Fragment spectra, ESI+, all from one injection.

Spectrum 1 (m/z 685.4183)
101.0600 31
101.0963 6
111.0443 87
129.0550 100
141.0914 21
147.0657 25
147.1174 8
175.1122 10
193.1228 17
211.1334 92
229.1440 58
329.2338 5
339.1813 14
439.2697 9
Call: Tentative composition C36H61O12+. Estimated probability 0.77. RT = 6.1 min.
Peaks:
101.0600: C5H9O2+
101.0963: C6H13O+
111.0443: C6H7O2+
129.0550: C6H9O3+
141.0914: C8H13O2+
147.0657: C6H11O4+
147.1174: C11H15+
175.1122: C12H15O+
193.1228: C12H17O2+
211.1334: C12H19O3+
229.1440: C12H21O4+
329.2338: C18H33O5+
339.1813: C18H27O6+
439.2697: C24H39O7+
Ranked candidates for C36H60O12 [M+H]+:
O=C1CCCCC(=O)OCCCCCCOC(=O)CCCCC(=O)OCCCCCCOC(=O)CCCCC(=O)OCCCCCCO1 (in silico) 13%
something else 87%

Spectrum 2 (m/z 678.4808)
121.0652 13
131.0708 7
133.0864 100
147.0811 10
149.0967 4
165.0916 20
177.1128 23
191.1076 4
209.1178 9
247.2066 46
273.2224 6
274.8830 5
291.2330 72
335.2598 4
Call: [M+NH4]+ of C35H64O11; a weak lead is CCCCCCCCCc1ccc(OCCOCCOCCOCCOCCOCCOCCOCCOCCOCCO)cc1 or something close to it. Estimated probability 0.53. RT = 6.4 min.
Peaks:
121.0652: C8H9O+
131.0708: C6H11O3+
133.0864: C6H13O3+
147.0811: C10H11O+
149.0967: C10H13O+
165.0916: C10H13O2+
177.1128: C8H17O4+
191.1076: C12H15O2+
209.1178: C12H17O3+
247.2066: C17H27O+
273.2224: C19H29O+
291.2330: C19H31O2+
335.2598: C21H35O3+
Ranked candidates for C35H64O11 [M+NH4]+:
CCCCCCCCCc1ccc(OCCOCCOCCOCCOCCOCCOCCOCCOCCOCCO)cc1 34%
CC(C)CC(C)CC(C)c1ccc(OCCOCCOCCOCCOCCOCCOCCOCCOCCOCCO)cc1 6%
CCC(C)CCC(CC)c1ccc(OCCOCCOCCOCCOCCOCCOCCOCCOCCOCCO)cc1 6%
CCCCCCC(C)(C)c1ccc(OCCOCCOCCOCCOCCOCCOCCOCCOCCOCCO)cc1 4%
CC(C)CCCCCCc1ccc(OCCOCCOCCOCCOCCOCCOCCOCCOCCOCCO)cc1 3%
something else 47%

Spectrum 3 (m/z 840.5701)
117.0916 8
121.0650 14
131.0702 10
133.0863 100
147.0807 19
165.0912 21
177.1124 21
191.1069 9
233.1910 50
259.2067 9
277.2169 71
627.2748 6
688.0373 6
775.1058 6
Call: C42H82NO15+; most likely C42H78O15 as [M+NH4]+. No structure assigned. Estimated probability 0.87. RT = 5.5 min.
Peaks:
117.0916: C6H13O2+
121.0650: C8H9O+
131.0702: C6H11O3+
133.0863: C6H13O3+
147.0807: C10H11O+
165.0912: C10H13O2+
177.1124: C8H17O4+
191.1069: C12H15O2+
233.1910: C16H25O+
259.2067: C18H27O+
277.2169: C18H29O2+
Ranked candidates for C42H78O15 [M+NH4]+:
Triton X-100.14, CC(C)(C)CC(C)(C)c1ccc(OCCOCCOCCOCCOCCOCCOCCOCCOCCOCCOCCOCCOCCOCCO)cc1 45%
CCCCCCCCc1ccc(OCCOCCOCCOCCOCCOCCOCCOCCOCCOCCOCCOCCOCCOCCO)cc1 15%
something else 40%

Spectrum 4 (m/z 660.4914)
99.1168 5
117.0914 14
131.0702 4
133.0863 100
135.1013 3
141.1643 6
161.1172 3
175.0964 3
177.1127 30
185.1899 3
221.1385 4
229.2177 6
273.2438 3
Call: [M+NH4]+ of C32H66O12; a weak lead is CCCCCCCCCCOCCOCCOCCOCCOCCOCCOCCOCCOCCOCCOCCO or something close to it. Class: Organooxygen compounds. Estimated probability 0.66. RT = 5.8 min.
Peaks:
99.1168: C7H15+
117.0914: C6H13O2+
133.0863: C6H13O3+
141.1643: C10H21+
177.1127: C8H17O4+
221.1385: C10H21O5+
229.2177: C14H29O2+
Ranked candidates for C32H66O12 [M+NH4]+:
CCCCCCCCCCOCCOCCOCCOCCOCCOCCOCCOCCOCCOCCOCCO 66%
CC(C)CCCCCCCOCCOCCOCCOCCOCCOCCOCCOCCOCCOCCOCCO 3%
something else 31%

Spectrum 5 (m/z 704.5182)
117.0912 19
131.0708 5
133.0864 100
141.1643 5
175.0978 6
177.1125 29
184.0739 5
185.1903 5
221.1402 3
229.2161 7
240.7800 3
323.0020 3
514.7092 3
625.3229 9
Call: [M+NH4]+ of C34H70O13; a weak lead is CCCCCCCCCCOCCOCCOCCOCCOCCOCCOCCOCCOCCOCCOCCOCCO or something close to it. Class: Organooxygen compounds. Estimated probability 0.54. RT = 5.7 min.
Peaks:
117.0912: C6H13O2+
131.0708: C6H11O3+
133.0864: C6H13O3+
141.1643: C10H21+
175.0978: C8H15O4+
177.1125: C8H17O4+
185.1903: C12H25O+
229.2161: C14H29O2+
Ranked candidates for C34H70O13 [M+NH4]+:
CCCCCCCCCCOCCOCCOCCOCCOCCOCCOCCOCCOCCOCCOCCOCCO 54%
something else 46%

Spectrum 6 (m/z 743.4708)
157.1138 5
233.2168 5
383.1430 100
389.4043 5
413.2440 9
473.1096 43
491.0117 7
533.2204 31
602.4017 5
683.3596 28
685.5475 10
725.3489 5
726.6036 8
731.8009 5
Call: Tentative composition C38H67N2O12+. Another ion of the same compound would help confirm this. Much of the strong signal is not assigned to this ion. RT = 6.4 min

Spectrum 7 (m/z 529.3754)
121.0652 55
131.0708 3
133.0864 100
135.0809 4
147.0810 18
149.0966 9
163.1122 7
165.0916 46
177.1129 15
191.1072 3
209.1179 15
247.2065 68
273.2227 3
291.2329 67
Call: [M+H]+ of C29H52O8; a weak lead is CCCCCCCCCc1ccc(OCCOCCOCCOCCOCCOCCOCCO)cc1 or something close to it. Estimated probability 0.51. RT = 6.8 min.
Peaks:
121.0652: C8H9O+
147.0810: C10H11O+
149.0966: C10H13O+
163.1122: C11H15O+
165.0916: C10H13O2+
209.1179: C12H17O3+
247.2065: C17H27O+
291.2329: C19H31O2+
Ranked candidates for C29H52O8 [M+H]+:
CCCCCCCCCc1ccc(OCCOCCOCCOCCOCCOCCOCCO)cc1 38%
CCCCCCC(C)(C)c1ccc(OCCOCCOCCOCCOCCOCCOCCO)cc1 7%
CCCCCCCCCc1ccccc1OCCOCCOCCOCCOCCOCCOCCO 5%
something else 50%

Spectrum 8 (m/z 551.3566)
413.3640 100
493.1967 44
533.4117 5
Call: C29H52NaO8+; most likely C29H52O8 as [M+Na]+. No structure assigned. Another ion of the same compound would help confirm this. Estimated probability 0.88. RT = 6.8 min.
Peaks:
413.3640: C25H49O4+

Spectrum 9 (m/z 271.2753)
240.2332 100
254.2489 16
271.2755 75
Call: [M+H]+ of C16H34N2O; a weak lead is N-[3-(methylamino)propyl]dodecanamide, CCCCCCCCCCCC(=O)NCCCNC or something close to it. Estimated probability 0.67. RT = 5.8 min.
Peaks:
240.2332: C15H30NO+ (loss of CH5N)
254.2489: C16H32NO+ (loss of NH3)
271.2755: C16H35N2O+ precursor
Ranked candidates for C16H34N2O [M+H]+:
N-[3-(methylamino)propyl]dodecanamide, CCCCCCCCCCCC(=O)NCCCNC 67%
something else 33%

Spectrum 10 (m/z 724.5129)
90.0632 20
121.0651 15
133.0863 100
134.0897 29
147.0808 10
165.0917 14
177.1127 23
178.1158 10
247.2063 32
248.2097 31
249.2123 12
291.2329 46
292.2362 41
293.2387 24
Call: [M+NH4]+ of C37H68O12; a weak lead is CCCCCCCCCc1ccc(OCCOCCOCCOCCOCCOCCOCCOCCOCCOCCOCCO)cc1 or something close to it. What was isolated is the M+2 isotope of that ion. Estimated probability 0.50. RT = 6.5 min

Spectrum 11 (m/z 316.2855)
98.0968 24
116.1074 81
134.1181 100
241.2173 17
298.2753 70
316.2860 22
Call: Likely N,N-bis(2-hydroxypropyl)dodecanamide, CCCCCCCCCCCC(=O)N(CC(C)O)CC(C)O or a close isomer (C18H37NO3, [M+H]+). Class: Fatty Acyls. Estimated probability 0.76. RT = 6.4 min.
Peaks:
98.0968: C6H12N+
116.1074: C6H14NO+
134.1181: C6H16NO2+
241.2173: C15H29O2+ (loss of C3H9NO)
298.2753: C18H36NO2+ (loss of H2O)
316.2860: C18H38NO3+ precursor
Ranked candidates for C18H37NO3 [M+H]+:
N,N-bis(2-hydroxypropyl)dodecanamide, CCCCCCCCCCCC(=O)N(CC(C)O)CC(C)O 76%
something else 24%

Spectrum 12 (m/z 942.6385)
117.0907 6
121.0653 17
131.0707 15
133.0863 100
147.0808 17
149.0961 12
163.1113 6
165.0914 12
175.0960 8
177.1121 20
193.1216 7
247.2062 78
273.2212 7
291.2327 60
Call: [M+NH4]+ of C47H88O17; a weak lead is CCCCCCCCCc1ccc(OCCOCCOCCOCCOCCOCCOCCOCCOCCOCCOCCOCCOCCOCCOCCOCCO)cc1 or something close to it. Estimated probability 0.51. RT = 6.2 min.
Peaks:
117.0907: C6H13O2+
121.0653: C8H9O+
131.0707: C6H11O3+
133.0863: C6H13O3+
147.0808: C10H11O+
149.0961: C10H13O+
163.1113: C11H15O+
165.0914: C10H13O2+
175.0960: C8H15O4+
177.1121: C8H17O4+
247.2062: C17H27O+
273.2212: C19H29O+
291.2327: C19H31O2+
Ranked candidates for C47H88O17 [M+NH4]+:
CCCCCCCCCc1ccc(OCCOCCOCCOCCOCCOCCOCCOCCOCCOCCOCCOCCOCCOCCOCCOCCO)cc1 19%
CCCCCC(C)(CC)c1ccc(OCCOCCOCCOCCOCCOCCOCCOCCOCCOCCOCCOCCOCCOCCOCCOCCO)cc1 5%
CCCCCCC(C)(C)c1ccc(OCCOCCOCCOCCOCCOCCOCCOCCOCCOCCOCCOCCOCCOCCOCCOCCO)cc1 4%
CCCC(C)(CC(C)C)c1ccc(OCCOCCOCCOCCOCCOCCOCCOCCOCCOCCOCCOCCOCCOCCOCCOCCO)cc1 3%
something else 69%

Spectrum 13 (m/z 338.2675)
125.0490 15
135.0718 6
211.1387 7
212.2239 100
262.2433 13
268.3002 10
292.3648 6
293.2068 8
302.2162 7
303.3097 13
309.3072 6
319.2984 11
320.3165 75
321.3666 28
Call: Ion formula C18H37NNaO3+; adduct and structure open. Another ion of the same compound would help confirm this. Much of the strong signal is not assigned to this ion. RT = 6.5 min

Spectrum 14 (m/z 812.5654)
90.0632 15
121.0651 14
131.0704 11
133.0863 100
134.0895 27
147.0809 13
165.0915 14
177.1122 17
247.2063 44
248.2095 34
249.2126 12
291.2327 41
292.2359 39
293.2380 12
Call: [M+NH4]+ of C41H76O14; a weak lead is CCCCCCCCCc1ccc(OCCOCCOCCOCCOCCOCCOCCOCCOCCOCCOCCOCCOCCO)cc1 or something close to it. What was isolated is the M+2 isotope of that ion. Estimated probability 0.51. RT = 6.4 min

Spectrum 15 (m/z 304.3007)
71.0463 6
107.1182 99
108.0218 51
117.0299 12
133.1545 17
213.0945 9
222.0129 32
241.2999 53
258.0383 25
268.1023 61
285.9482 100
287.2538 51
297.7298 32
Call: Tentative composition C21H38N+. This scan alone may not settle the call. Much of the strong signal is not assigned to this ion. RT = 6.4 min

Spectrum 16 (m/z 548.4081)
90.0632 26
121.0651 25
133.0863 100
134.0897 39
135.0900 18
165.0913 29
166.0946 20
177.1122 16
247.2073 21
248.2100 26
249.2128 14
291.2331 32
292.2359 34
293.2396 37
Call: Tentative composition C29H56NO8+. What was isolated is the M+2 isotope of that ion. RT = 6.8 min

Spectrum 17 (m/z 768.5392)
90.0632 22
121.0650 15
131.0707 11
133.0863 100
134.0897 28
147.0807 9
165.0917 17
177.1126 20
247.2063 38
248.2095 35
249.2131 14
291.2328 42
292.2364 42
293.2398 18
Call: [M+NH4]+ of C39H72O13; a weak lead is CCCCCCCCCc1ccc(OCCOCCOCCOCCOCCOCCOCCOCCOCCOCCOCCOCCO)cc1 or something close to it. What was isolated is the M+2 isotope of that ion. Estimated probability 0.51. RT = 6.5 min

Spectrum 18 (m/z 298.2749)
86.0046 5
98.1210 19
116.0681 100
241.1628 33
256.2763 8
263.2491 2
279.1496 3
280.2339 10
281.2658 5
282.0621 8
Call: Ion formula C18H36NO2+; adduct and structure open. Much of the strong signal is not assigned to this ion. RT = 6.4 min

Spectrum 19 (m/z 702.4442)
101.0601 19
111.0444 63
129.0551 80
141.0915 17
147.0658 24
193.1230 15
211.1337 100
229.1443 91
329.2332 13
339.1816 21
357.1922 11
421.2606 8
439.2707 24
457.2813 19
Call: C36H64NO12+; most likely C36H60O12 as [M+NH4]+. No structure assigned. Estimated probability 0.77. RT = 6.1 min.
Peaks:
101.0601: C5H9O2+
111.0444: C6H7O2+
129.0551: C6H9O3+
141.0915: C8H13O2+
147.0658: C6H11O4+
193.1230: C12H17O2+
211.1337: C12H19O3+
229.1443: C12H21O4+
329.2332: C18H33O5+
339.1816: C18H27O6+
357.1922: C18H29O7+
421.2606: C24H37O6+
439.2707: C24H39O7+
457.2813: C24H41O8+

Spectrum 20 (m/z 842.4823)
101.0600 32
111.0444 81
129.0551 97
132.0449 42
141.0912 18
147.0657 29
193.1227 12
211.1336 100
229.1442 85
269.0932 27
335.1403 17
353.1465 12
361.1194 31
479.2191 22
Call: Fragments with one fitting formula: 147.0657 C6H11O4+, 141.0912 C8H13O2+, 129.0551 C6H9O3+, 111.0444 C6H7O2+, 101.0600 C5H9O2+. RT = 6.3 min

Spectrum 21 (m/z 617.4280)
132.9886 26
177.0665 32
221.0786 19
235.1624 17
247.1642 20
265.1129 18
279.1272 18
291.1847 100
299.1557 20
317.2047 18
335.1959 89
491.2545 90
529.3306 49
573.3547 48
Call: Ion formula C33H61O10+; adduct and structure open. This scan alone may not settle the call. Much of the strong signal is not assigned to this ion. RT = 6.6 min

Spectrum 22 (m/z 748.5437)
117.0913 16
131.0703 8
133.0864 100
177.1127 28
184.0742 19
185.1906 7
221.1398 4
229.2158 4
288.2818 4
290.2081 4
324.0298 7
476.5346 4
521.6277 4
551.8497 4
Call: [M+NH4]+ of C36H74O14; a weak lead is CCCCCCCCCCOCCOCCOCCOCCOCCOCCOCCOCCOCCOCCOCCOCCOCCO or something close to it. Estimated probability 0.64. RT = 5.6 min.
Peaks:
117.0913: C6H13O2+
131.0703: C6H11O3+
133.0864: C6H13O3+
177.1127: C8H17O4+
184.0742: C9H12O4+•
185.1906: C12H25O+
221.1398: C10H21O5+
Ranked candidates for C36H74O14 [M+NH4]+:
CCCCCCCCCCOCCOCCOCCOCCOCCOCCOCCOCCOCCOCCOCCOCCOCCO 64%
something else 36%

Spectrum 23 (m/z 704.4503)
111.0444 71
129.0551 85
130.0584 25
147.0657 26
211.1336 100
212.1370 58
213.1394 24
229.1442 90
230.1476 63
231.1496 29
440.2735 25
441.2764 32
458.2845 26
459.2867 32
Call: Tentative composition C36H64NO12+. What was isolated is the M+2 isotope of that ion. Estimated probability 0.66. RT = 6.1 min

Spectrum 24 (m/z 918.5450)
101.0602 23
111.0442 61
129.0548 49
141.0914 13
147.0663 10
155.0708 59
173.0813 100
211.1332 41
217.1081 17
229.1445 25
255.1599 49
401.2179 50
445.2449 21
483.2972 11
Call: Fragments with one fitting formula: 173.0813 C8H13O4+, 155.0708 C8H11O3+, 141.0914 C8H13O2+, 129.0548 C6H9O3+, 111.0442 C6H7O2+, 101.0602 C5H9O2+. RT = 5.8 min

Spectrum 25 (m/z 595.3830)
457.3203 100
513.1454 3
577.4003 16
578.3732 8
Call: Ion formula C31H56NaO9+; adduct and structure open. Another ion of the same compound would help confirm this. RT = 6.7 min

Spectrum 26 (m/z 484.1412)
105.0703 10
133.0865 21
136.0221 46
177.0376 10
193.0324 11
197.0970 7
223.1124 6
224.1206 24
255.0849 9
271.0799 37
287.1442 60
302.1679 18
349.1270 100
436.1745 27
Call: Fragments with one fitting formula: 133.0865 C6H13O3+, 105.0703 C8H9+. Candidate ion formulas, none certain: C23H27NNaO7S+, score 0.49. RT = 6.0 min

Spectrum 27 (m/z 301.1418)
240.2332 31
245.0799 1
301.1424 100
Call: Tentative composition C16H22NaO4+. This scan alone may not settle the call. RT = 6.1 min

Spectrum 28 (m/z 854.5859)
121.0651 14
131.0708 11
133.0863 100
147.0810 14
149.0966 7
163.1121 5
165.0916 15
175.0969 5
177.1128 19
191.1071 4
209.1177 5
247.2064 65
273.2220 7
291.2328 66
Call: [M+NH4]+ of C43H80O15; a weak lead is CCCCCCCCCc1ccc(OCCOCCOCCOCCOCCOCCOCCOCCOCCOCCOCCOCCOCCOCCO)cc1 or something close to it. Class: Phenol ethers. Estimated probability 0.52. RT = 6.3 min.
Peaks:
121.0651: C8H9O+
131.0708: C6H11O3+
133.0863: C6H13O3+
147.0810: C10H11O+
149.0966: C10H13O+
163.1121: C11H15O+
165.0916: C10H13O2+
175.0969: C8H15O4+
177.1128: C8H17O4+
191.1071: C12H15O2+
209.1177: C12H17O3+
247.2064: C17H27O+
273.2220: C19H29O+
291.2328: C19H31O2+
Ranked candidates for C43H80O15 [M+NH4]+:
CCCCCCCCCc1ccc(OCCOCCOCCOCCOCCOCCOCCOCCOCCOCCOCCOCCOCCOCCO)cc1 23%
CCC(C)CCC(CC)c1ccc(OCCOCCOCCOCCOCCOCCOCCOCCOCCOCCOCCOCCOCCOCCO)cc1 4%
CCCCCCC(C)(C)c1ccc(OCCOCCOCCOCCOCCOCCOCCOCCOCCOCCOCCOCCOCCOCCO)cc1 3%
something else 70%

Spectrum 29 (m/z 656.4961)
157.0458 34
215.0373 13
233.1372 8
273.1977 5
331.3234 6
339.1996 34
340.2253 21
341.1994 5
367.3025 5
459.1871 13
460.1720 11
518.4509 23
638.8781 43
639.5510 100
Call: Ion formula C33H70NO11+; adduct and structure open. This scan alone may not settle the call. Much of the strong signal is not assigned to this ion. RT = 5.6 min

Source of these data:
Source: Homo sapiens
Instrument: LTQ Orbitrap Velos
Treatment: GFP plasmid
Time: 48 h
Strain: HEK293T
Material: cells
Data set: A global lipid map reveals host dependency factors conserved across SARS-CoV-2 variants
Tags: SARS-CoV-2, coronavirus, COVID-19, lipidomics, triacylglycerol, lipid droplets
